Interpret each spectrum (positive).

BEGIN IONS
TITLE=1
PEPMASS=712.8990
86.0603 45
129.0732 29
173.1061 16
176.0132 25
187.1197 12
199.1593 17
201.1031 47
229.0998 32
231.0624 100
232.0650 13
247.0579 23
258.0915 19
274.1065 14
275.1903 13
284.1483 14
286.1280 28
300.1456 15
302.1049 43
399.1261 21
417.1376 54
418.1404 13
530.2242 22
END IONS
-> Low-mass fragments fit 86.0603 C4H8NO+. No confident formula. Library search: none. tR 335 s.

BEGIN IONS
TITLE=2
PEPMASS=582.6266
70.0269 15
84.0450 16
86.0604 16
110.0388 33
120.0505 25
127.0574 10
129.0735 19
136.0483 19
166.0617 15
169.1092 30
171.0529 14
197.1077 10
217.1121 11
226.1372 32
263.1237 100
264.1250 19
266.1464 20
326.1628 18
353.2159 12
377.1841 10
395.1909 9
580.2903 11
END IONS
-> Low-mass fragments fit 86.0604 C4H8NO+. No confident formula. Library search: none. tR 243 s.

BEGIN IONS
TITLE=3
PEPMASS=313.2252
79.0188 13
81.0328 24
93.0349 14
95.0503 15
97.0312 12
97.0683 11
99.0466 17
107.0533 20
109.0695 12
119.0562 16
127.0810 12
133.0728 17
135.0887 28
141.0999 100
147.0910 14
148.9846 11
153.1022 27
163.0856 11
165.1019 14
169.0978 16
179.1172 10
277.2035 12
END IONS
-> Neutral losses: 2 H2O to 277.2035. Low-mass fragments fit 165.1019 C9H13N2O+, 153.1022 C8H13N2O+. No confident formula. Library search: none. tR 245 s.

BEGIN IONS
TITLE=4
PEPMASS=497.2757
132.0705 2
212.0391 2
230.0514 1
308.1061 2
309.1073 2
385.1450 3
386.1573 2
441.2110 37 C22H26N8NaO+ (loss of C4H8)
442.2128 11
443.2134 2
497.2753 100 C26H34N8NaO+ precursor
END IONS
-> Best ion formula, uncertain: C26H34N8NaO+. This scan alone may not settle the call. Estimated probability 0.78. tR 341 s.

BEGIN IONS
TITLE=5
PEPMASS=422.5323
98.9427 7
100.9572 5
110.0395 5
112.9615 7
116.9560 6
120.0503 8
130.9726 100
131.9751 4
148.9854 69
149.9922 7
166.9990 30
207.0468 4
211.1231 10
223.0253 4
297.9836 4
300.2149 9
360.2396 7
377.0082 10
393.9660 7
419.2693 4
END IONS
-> Likely inorganic or metal-containing ion. Estimated probability 0.80. tR 297 s.

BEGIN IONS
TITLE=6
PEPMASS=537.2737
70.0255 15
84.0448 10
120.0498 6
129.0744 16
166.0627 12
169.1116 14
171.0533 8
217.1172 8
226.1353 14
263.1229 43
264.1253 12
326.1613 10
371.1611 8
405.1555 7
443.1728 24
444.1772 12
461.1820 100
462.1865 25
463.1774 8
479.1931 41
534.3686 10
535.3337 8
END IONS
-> Low-mass fragments fit 84.0448 C4H6NO+. No confident formula. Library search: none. tR 289 s.

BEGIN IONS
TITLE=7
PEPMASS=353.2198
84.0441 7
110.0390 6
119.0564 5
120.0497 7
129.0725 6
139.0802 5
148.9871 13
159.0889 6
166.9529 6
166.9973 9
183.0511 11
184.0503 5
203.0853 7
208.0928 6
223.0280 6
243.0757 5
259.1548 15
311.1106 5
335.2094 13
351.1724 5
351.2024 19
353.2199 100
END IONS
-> Neutral losses: H2O to 335.2094. Low-mass fragments fit 84.0441 C4H6NO+. Commonly read as 84.0441 (glutamate or glutamine fragment), though other structures fit. No confident formula. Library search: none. tR 247 s.

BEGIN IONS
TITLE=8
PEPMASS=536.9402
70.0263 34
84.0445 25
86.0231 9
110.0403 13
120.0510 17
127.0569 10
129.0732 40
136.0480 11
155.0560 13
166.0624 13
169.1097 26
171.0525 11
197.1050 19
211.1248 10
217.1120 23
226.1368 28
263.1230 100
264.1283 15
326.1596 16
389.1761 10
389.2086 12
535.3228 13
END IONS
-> Low-mass fragments fit 86.0231 C3H4NO2+, 84.0445 C4H6NO+. Commonly read as 84.0445 (glutamate or glutamine fragment), though other structures fit. No confident formula. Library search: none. tR 240 s.

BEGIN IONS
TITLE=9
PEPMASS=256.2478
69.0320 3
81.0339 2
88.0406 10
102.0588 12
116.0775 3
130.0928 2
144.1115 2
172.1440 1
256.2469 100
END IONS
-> No confident formula. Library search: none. tR 352 s.

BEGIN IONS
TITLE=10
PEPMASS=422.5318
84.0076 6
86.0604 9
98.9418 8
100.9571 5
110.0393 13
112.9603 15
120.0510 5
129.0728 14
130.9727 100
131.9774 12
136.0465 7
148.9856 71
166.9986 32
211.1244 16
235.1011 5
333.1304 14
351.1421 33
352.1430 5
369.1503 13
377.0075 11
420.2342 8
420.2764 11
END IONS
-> Likely inorganic or metal-containing ion. This scan alone may not settle the call. Estimated probability 0.78. tR 255 s.

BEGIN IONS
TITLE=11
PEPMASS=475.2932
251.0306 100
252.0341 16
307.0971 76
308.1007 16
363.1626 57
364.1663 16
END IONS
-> Best ion formula, uncertain: C26H35N8O+. This ion alone may not settle the call. Some main peaks are unassigned, so the spectrum may be mixed. tR 340 s.

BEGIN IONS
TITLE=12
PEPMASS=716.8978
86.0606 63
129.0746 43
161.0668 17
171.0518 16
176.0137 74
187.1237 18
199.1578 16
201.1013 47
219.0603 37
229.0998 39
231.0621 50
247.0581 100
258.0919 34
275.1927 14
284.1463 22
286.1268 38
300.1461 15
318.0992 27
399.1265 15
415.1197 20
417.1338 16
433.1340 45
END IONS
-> Low-mass fragments fit 86.0606 C4H8NO+. No confident formula. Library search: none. tR 279 s.

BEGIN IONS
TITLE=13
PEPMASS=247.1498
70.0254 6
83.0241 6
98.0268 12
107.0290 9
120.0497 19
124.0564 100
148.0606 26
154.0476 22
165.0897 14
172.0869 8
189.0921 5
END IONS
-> No confident formula. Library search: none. tR 366 s.

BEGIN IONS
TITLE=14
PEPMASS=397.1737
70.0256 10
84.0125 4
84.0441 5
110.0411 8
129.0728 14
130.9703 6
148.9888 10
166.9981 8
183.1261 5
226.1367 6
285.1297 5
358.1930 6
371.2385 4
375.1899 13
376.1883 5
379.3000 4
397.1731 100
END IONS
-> Best ion formula, uncertain: C20H26N2NaO5+. This scan alone may not settle the call. tR 275 s.

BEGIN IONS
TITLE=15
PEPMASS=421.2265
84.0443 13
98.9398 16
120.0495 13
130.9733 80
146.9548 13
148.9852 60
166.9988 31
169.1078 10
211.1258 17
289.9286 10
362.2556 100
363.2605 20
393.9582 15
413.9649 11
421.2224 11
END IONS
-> Low-mass fragments fit 169.1078 C7H13N4O+, 84.0443 C4H6NO+. No confident formula. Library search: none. tR 315 s.

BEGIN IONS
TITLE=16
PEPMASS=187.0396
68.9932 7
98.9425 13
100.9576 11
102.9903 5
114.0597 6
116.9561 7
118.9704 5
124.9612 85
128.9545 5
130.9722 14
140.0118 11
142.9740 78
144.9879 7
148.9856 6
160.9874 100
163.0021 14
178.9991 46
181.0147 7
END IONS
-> Likely inorganic or metal-containing ion. Estimated probability 0.80. tR 248 s.

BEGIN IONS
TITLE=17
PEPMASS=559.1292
223.0440 8
225.0221 5
225.0455 7
226.0247 5
227.0225 5
270.9702 3 C11H5ClN2NaOS+
283.0308 3
284.9950 5
285.9954 3
286.9977 5
299.0480 8
301.0453 5
302.0536 3 C15H9N3NaO3+
355.0565 3
356.0596 4
357.0628 14
559.1279 100 C26H25ClN6NaO3S+ precursor
END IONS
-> Best ion formula, uncertain: C26H25ClN6NaO3S+. This scan alone may not settle the call. Estimated probability 0.69. tR 371 s.
Structure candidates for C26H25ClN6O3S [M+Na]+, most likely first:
  N#CCCN(C1CCCC1)S(=O)(=O)c1ccc(Nc2ncc3c(n2)-c2ccc(Cl)cc2NC(=O)C3)cc1: 0.08
  [C-]#[N+]CCN(C1CCCC1)S(=O)(=O)c1ccc(Nc2ncc3c(n2)-c2ccc(Cl)cc2NC(=O)C3)cc1: 0.03
  not listed: 0.89

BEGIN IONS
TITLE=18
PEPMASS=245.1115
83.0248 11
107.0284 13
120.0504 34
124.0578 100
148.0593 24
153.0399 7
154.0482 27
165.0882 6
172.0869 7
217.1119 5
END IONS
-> Neutral losses: C3H9NO2 to 154.0482. No confident formula. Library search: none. tR 361 s.

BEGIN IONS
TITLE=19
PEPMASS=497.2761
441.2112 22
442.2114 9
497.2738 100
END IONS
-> Best ion formula, uncertain: C27H37N4O5+. This scan alone may not settle the call. tR 353 s.

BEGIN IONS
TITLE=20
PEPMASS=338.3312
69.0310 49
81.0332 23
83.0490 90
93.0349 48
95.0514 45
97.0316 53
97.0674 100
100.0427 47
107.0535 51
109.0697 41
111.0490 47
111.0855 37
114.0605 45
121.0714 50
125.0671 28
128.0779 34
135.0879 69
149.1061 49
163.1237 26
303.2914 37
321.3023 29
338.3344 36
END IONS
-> Low-mass fragments fit 83.0490 C5H7O+, 81.0332 C5H5O+. No confident formula. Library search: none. tR 410 s.

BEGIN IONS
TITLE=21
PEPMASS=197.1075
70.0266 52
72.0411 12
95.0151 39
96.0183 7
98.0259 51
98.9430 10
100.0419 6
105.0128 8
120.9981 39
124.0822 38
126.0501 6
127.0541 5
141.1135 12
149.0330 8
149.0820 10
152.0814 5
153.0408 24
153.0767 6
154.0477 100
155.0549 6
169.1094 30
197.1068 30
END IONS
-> No confident formula. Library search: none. tR 274 s.

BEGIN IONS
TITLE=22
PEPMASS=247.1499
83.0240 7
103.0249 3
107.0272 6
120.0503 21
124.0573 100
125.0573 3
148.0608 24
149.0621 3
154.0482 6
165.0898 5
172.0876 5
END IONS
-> No confident formula. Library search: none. tR 406 s.

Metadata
Sample origin: Staphylococcus sp.
Acquired on: impact HD
Medium: TSB
Material: culture extract of skin isolate
Setting: human skin isolate
Extract: SPE HLB, 100% MeOH elution
Study: Human Skin Microbiome Isolates
